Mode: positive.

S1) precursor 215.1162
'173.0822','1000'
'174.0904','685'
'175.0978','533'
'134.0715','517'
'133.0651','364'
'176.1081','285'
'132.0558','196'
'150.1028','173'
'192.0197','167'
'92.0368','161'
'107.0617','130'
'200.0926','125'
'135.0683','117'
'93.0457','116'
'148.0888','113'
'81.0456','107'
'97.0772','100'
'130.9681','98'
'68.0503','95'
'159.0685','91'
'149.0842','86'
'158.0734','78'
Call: By mass alone: 97.0772 C5H9N2+, 81.0456 C4H5N2+, 68.0503 C4H6N+. No confident formula. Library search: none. Retention 7.2 min.

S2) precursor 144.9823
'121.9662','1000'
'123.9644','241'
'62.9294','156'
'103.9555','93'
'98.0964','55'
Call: Reads as inorganic or metal-containing ion. Retention 7.1 min.

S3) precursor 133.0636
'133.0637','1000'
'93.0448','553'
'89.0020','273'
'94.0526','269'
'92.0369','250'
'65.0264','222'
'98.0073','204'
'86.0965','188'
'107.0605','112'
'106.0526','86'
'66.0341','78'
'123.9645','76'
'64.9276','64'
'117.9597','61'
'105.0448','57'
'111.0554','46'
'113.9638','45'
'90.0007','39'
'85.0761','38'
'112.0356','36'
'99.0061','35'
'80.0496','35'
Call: Neutral losses: HCN to 106.0526. By mass alone: 86.0965 C5H12N+, 66.0341 C4H4N+. Often a marker: 86.0965 (leucine or isoleucine immonium); isomers are possible. No confident formula. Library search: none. Retention 7.1 min.

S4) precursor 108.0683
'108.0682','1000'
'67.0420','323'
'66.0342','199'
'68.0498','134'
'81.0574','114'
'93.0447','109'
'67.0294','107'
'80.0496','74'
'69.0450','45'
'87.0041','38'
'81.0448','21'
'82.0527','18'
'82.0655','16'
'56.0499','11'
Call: Neutral losses: HCN to 81.0574. By mass alone: 81.0448 C4H5N2+, 80.0496 C5H6N+, 69.0450 C3H5N2+, 68.0498 C4H6N+, 67.0294 C3H3N2+, 66.0342 C4H4N+. No confident formula. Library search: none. Retention 7.1 min.

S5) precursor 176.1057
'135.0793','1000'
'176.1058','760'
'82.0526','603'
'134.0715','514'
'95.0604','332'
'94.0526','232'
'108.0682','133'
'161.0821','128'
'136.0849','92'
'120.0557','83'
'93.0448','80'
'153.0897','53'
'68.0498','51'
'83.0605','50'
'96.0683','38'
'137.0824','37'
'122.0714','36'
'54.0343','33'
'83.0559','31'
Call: Tentative composition C9H15NNaO+. This ion alone may not settle the call. Retention 7.1 min.
Assigned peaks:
  68.0498 = C4H6N+
  176.1058 = C9H15NNaO+ (precursor)

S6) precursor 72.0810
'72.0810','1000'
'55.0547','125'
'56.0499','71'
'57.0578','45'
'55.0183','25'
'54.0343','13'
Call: Ion C4H10N+, likely [M+H]+ of C4H9N; structure open. Retention 7.1 min.
Possible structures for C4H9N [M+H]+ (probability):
  Pyrrolidine, C1CCNC1: 26%
  3-Buten-1-amine, C=CCCN: 8%
  cyclopropyl(methanidyl)azanium, [CH2-][NH2+]C1CC1: 3%
  not listed: 63%
Assigned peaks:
  55.0547 = C4H7+
  56.0499 = C3H6N+
  72.0810 = C4H10N+ (precursor)

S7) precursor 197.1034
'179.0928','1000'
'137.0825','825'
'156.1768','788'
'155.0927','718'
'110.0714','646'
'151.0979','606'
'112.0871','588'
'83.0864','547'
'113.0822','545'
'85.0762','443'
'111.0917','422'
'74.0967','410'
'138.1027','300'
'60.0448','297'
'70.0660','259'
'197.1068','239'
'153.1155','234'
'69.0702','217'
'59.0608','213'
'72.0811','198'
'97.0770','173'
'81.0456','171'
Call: Tentative composition C8H13N4O2+. Retention 7.1 min.
Assigned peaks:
  59.0608 = C2H7N2+
  60.0448 = C2H6NO+
  69.0702 = C5H9+
  70.0660 = C4H8N+
  72.0811 = C4H10N+
  81.0456 = C4H5N2+
  83.0864 = C6H11+
  85.0762 = C4H9N2+
  97.0770 = C5H9N2+
  110.0714 = C5H8N3+
  111.0917 = C6H11N2+
  112.0871 = C5H10N3+
  113.0822 = C4H9N4+
  137.0825 = C6H9N4+
  138.1027 = C7H12N3+
  151.0979 = C7H11N4+
  155.0927 = C6H11N4O+
  179.0928 = C8H11N4O+

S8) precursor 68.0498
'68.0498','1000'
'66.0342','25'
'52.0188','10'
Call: Ion C4H6N+, likely [M+H]+ of C4H5N; structure open. Retention 7.2 min.

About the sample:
Sample origin: Mus musculus
Acquired on: Q-Exactive
Preparation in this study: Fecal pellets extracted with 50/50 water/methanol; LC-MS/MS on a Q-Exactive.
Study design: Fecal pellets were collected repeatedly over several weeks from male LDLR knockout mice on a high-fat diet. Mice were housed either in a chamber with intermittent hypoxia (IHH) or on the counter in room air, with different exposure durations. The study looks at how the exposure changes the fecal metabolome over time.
Time: collection 4
Genotype: LDLR knockout
Latitude and longitude as deposited: 32.84 N, 117.26 W
Medium: high-fat diet
Extract: 50/50 water/methanol
Cage: 2
Treatment: intermittent hypoxia (IHH)
Material: feces
Dose: 8 weeks
Setting: In chamber
Data set: Mouse Fecal Metabolites
